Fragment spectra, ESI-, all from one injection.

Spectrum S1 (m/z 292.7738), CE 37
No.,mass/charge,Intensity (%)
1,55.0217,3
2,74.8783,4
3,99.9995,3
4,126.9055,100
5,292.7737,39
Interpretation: Reads as inorganic or metal-containing ion. Confidence 0.65. Elutes at 14.8 min.

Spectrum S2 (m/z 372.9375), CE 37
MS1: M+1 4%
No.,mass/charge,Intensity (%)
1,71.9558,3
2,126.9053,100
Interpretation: Reads as inorganic or metal-containing ion. Confidence 0.65. Elutes at 14.9 min.

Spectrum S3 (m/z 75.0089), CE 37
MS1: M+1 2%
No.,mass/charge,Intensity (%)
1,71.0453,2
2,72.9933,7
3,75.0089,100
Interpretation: Ion formula C2H3O3-; adduct and structure open. Possibly formed in the source. Elutes at 14.9 min.

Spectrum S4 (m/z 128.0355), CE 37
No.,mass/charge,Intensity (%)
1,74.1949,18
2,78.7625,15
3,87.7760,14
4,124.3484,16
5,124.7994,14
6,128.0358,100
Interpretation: Ion formula C5H6NO3-; adduct and structure open. A better scan would help confirm this. Elutes at 14.9 min.

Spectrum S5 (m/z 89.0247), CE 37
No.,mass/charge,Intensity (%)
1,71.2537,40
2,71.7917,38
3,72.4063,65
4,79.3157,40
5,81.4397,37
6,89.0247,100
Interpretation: Ion formula C3H5O3-; adduct and structure open. A better scan would help confirm this. Some main peaks are unassigned, so the spectrum may be mixed. Elutes at 14.9 min.

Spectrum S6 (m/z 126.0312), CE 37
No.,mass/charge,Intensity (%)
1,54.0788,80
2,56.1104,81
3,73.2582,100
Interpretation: Tentative composition C4H4N3O2-. This ion alone may not settle the call. Some main peaks are unassigned, so the spectrum may be mixed. The spectrum may be mixed. Elutes at 15.0 min.

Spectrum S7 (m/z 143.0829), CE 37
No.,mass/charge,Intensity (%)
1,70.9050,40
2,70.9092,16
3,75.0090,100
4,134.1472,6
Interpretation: Tentative composition C6H11N2O2-. Some main peaks are unassigned, so the spectrum may be mixed. The spectrum may be mixed. Elutes at 15.0 min.

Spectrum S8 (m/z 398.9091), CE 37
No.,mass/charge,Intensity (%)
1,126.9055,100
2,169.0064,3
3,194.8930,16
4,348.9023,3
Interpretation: Reads as inorganic or metal-containing ion. Confidence 0.65. Elutes at 15.0 min.

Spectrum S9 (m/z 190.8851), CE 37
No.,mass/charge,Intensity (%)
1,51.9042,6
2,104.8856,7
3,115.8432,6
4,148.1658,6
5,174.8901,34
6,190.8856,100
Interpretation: Reads as inorganic or metal-containing ion. Confidence 0.65. Elutes at 15.0 min.

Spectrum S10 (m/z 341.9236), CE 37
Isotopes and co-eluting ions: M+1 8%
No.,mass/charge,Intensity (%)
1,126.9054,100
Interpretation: Reads as inorganic or metal-containing ion. Confidence 0.65. Elutes at 15.0 min.

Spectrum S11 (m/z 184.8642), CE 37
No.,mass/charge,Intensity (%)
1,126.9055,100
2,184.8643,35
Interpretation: Reads as inorganic or metal-containing ion. Confidence 0.65. Elutes at 15.0 min.

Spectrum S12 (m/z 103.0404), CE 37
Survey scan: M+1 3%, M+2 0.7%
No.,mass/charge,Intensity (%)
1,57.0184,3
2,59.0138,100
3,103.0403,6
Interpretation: Ion formula C4H7O3-; adduct and structure open. A better scan would help confirm this. Confidence 0.98. Elutes at 15.1 min.
Peak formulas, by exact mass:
103.0403: C4H7O3- (precursor)
59.0138: C2H3O2-

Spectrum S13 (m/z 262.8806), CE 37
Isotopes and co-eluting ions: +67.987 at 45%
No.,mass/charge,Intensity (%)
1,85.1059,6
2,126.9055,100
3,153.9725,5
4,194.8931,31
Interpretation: Reads as inorganic or metal-containing ion. Confidence 0.65. Elutes at 15.1 min.

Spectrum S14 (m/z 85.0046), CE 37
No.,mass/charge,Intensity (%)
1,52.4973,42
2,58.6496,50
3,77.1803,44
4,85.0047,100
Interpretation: Ion formula C2HN2O2-; adduct and structure open. A better scan would help confirm this. Some main peaks are unassigned, so the spectrum may be mixed. Elutes at 15.1 min.

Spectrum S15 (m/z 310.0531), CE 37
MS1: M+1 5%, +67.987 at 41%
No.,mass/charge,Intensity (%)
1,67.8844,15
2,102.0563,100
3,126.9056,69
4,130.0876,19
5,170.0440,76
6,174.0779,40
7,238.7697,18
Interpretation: No annotation. Elutes at 15.1 min.

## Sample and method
Sample origin: Mus musculus
Acquired on: Thermo Q Exactive Plus Orbitrap
Study design: Primary hepatocytes from GLS2 knockout and wild-type mice were compared after a glutamine-free period and 60 min of glutamine resupply. The aim was to find metabolite features altered by GLS2 loss and to test a retention time prediction model for identifying them.
Treatment: 5 mM glutamine resupply after glutamine-free medium
Genotype: wild type
Time: 60 min after glutamine
Material: primary hepatocytes
Sample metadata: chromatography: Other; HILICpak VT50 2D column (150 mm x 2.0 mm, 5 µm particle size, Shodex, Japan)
Project: GLS2KO vs WT mouse hepatocytes
